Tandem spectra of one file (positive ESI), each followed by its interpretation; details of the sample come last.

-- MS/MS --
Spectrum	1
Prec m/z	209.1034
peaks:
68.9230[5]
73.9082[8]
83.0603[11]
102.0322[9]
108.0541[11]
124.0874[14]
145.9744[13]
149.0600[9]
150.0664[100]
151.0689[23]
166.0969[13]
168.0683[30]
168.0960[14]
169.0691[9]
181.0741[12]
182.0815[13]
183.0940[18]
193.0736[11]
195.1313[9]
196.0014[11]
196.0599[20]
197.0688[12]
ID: Ion formula probably C9H13N4O2+. Some main peaks are unassigned, so the spectrum may be mixed. RT 11.1 min.

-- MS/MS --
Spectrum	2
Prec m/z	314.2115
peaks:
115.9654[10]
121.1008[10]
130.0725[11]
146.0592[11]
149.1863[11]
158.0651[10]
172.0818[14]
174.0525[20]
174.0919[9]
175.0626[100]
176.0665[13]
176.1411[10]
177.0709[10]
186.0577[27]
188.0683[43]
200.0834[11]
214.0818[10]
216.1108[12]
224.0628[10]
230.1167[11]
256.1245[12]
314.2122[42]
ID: C20H28NO2+; most likely C20H27NO2 as [M+H]+. No structure assigned. Some main peaks are unassigned, so the spectrum may be mixed. RT 11.4 min.

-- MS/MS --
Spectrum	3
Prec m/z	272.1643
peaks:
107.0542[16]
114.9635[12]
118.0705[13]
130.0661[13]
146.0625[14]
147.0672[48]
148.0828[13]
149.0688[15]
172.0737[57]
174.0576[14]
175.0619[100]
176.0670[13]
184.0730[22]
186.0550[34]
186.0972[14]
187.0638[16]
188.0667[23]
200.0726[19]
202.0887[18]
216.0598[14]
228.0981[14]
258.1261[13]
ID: C17H22NO2+; most likely C17H21NO2 as [M+H]+. No structure assigned. Some main peaks are unassigned, so the spectrum may be mixed. RT 11.7 min.

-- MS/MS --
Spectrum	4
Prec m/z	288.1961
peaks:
104.9016[4]
129.0567[6]
130.0669[8]
146.0587[32]
147.0687[22]
148.0695[5]
154.0770[4]
161.0482[4]
172.0802[5]
174.0583[9]
175.0629[100]
176.0681[10]
184.0754[6]
186.0547[58]
187.0575[10]
188.0708[45] [C11H10NO2+]
189.0745[7]
198.0901[5]
200.0696[8]
202.0839[16]
286.1764[10]
288.1955[75] [C18H26NO2+ precursor]
ID: Ion formula C18H26NO2+; adduct and structure open. A better scan would help confirm this. RT 12.0 min.

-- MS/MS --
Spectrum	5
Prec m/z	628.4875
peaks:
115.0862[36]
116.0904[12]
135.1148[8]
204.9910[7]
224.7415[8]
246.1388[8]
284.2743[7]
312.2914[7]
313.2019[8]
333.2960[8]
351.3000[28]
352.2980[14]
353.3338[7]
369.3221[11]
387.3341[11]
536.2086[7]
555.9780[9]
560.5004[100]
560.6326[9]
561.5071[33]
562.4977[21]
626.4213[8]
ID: Fragments with one fitting formula: 115.0862 C5H11N2O+. No confident formula. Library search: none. RT 12.5 min.

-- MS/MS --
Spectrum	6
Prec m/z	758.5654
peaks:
57.0516[9]
86.0375[12]
87.0416[9]
95.0963[11]
127.1664[11]
146.9788[10]
176.9886[11]
184.0736[100] [C5H15NO4P+]
185.0763[9]
186.0808[18]
218.9242[9]
264.2683[11] [C18H34N+]
265.1545[15] [C12H26O4P+]
275.2409[11]
307.1174[9]
514.5082[11]
560.4943[14]
591.5032[11]
617.5521[10] [C40H73O4+]
700.5964[8]
714.4388[9]
756.4529[9]
ID: Ion formula probably C42H81NO8P+. Class: Glycerophospholipids. RT 12.6 min.

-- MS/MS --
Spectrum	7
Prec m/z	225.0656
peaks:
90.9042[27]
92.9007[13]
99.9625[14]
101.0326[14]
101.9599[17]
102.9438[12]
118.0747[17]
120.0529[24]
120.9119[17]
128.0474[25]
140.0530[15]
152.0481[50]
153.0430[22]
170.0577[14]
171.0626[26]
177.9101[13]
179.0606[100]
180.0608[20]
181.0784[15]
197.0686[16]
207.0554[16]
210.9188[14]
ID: [M+H]+ of C13H8N2O2; best candidate, uncertain: phenazine-1-carboxylic acid, O=C(O)c1cccc2nc3ccccc3nc12. Some main peaks are unassigned, so the spectrum may be mixed. RT 14.0 min.

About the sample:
Organism listed for the study: Homo sapiens
Instrument: maXis
Preparation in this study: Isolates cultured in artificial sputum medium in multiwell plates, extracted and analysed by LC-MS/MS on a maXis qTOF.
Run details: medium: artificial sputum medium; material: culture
Data set: CF Strains ASM Media
Keywords: Cystic Fibrosis, isolates, pathogen
Repository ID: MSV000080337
